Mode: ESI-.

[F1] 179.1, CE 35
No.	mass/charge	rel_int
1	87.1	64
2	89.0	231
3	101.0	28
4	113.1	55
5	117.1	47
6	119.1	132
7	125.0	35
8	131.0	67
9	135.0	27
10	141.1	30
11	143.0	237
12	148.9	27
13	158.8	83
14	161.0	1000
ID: Ion formula probably C6H11O6-. This ion alone may not settle the call. RT = 575 s

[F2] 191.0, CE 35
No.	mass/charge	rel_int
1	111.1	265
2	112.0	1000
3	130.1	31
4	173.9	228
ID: Ion formula probably C6H7O7-. A better scan would help confirm this. RT = 583 s.
Structure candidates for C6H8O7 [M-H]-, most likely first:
  0.26 Citric acid, O=C(O)CC(O)(CC(=O)O)C(=O)O
  0.04 Glucaro-1,4-lactone, O=C1OC(C(O)C(=O)O)C(O)C1O
  0.70 other

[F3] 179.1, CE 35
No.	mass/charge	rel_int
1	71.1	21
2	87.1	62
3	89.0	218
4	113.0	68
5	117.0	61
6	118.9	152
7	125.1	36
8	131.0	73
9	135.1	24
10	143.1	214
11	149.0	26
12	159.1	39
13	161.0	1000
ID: Ion formula probably C6H11O6-. This ion alone may not settle the call. RT = 571 s

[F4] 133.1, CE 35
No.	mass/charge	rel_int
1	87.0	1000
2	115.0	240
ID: Ion formula probably C5H9O4-. A better scan would help confirm this. RT = 579 s

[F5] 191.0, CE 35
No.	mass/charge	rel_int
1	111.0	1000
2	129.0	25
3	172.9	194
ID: Ion formula probably C6H7O7-. A better scan would help confirm this. RT = 575 s

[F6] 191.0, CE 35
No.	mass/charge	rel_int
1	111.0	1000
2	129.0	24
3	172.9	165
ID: Composition C6H7O7-; not identified further. A better scan would help confirm this. RT = 579 s

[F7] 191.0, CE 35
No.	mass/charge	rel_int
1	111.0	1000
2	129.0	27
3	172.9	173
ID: Ion formula probably C6H7O7-. A better scan would help confirm this. RT = 585 s

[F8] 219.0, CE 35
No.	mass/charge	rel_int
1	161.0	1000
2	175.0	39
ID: Composition C8H5Cl2O3-; not identified further. A better scan would help confirm this. RT = 571 s

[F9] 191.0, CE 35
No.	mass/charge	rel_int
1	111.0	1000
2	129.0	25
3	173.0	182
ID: Ion formula probably C6H7O7-. A better scan would help confirm this. RT = 582 s

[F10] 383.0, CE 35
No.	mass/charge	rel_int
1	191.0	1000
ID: [2M-H]- of C6H8O7; a weak lead is Citric acid, O=C(O)CC(O)(CC(=O)O)C(=O)O or something close to it. This ion alone may not settle the call. RT = 581 s

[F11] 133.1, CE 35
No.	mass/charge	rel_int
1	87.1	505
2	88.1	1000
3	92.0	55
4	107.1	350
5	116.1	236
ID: Ion formula probably C5H9O4-. A better scan would help confirm this. RT = 578 s

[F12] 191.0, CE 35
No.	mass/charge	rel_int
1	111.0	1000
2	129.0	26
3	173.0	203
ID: Ion formula probably C6H7O7-. A better scan would help confirm this. RT = 568 s

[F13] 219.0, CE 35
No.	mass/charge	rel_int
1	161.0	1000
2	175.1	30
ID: Composition C8H5Cl2O3-; not identified further. A better scan would help confirm this. RT = 578 s

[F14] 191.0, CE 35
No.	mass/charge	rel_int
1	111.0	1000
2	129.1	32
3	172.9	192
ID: Ion formula probably C6H7O7-. RT = 574 s

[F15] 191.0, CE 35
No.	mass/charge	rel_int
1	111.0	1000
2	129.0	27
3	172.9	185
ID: [M-H]- of C6H8O7; a weak lead is Citric acid, O=C(O)CC(O)(CC(=O)O)C(=O)O or something close to it. A better scan would help confirm this. RT = 577 s.
Structure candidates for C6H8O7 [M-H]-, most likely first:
  0.38 Citric acid, O=C(O)CC(O)(CC(=O)O)C(=O)O
  0.08 Isocitric acid, O=C(O)CC(C(=O)O)C(O)C(=O)O
  0.04 2-(dioxiran-3-ylmethyl)-2-hydroxybutanedioic acid, O=C(O)CC(O)(CC1OO1)C(=O)O
  0.50 other

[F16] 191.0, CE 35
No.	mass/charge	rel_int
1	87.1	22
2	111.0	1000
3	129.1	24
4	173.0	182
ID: Likely inorganic or metal-containing ion. A better scan would help confirm this. RT = 570 s

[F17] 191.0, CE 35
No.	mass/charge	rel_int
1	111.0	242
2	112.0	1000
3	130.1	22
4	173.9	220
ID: Likely inorganic or metal-containing ion. RT = 584 s

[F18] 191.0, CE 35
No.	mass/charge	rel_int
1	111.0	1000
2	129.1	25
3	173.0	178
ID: [M-H]- of C6H8O7; a weak lead is Citric acid, O=C(O)CC(O)(CC(=O)O)C(=O)O or something close to it. RT = 572 s.
Structure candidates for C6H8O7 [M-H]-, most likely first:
  0.32 Citric acid, O=C(O)CC(O)(CC(=O)O)C(=O)O
  0.05 Glucaro-1,4-lactone, O=C1OC(C(O)C(=O)O)C(O)C1O
  0.63 other

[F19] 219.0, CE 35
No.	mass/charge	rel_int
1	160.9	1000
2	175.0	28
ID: Ion formula probably C8H5Cl2O3-. A better scan would help confirm this. RT = 569 s

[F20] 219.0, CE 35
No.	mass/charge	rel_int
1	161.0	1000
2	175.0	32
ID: Ion formula probably C8H5Cl2O3-. A better scan would help confirm this. RT = 574 s

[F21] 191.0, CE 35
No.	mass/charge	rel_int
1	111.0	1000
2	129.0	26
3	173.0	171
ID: Composition C6H7O7-; not identified further. A better scan would help confirm this. RT = 580 s

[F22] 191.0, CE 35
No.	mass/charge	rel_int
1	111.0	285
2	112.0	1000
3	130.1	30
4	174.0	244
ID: Composition C6H7O7-; not identified further. A better scan would help confirm this. RT = 581 s.
Structure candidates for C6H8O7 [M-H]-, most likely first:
  0.26 Citric acid, O=C(O)CC(O)(CC(=O)O)C(=O)O
  0.05 Glucaro-1,4-lactone, O=C1OC(C(O)C(=O)O)C(O)C1O
  0.69 other

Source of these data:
Listed for the study as a whole: Jatropha curcas, blank sample
MS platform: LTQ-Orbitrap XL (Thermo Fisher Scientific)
Run details: organism: Jatropha curcas; tissue: fruit; isolate: KDRI2022_SE15_JC0001; dev stage: stage 1 (female flower-buds)
Dataset: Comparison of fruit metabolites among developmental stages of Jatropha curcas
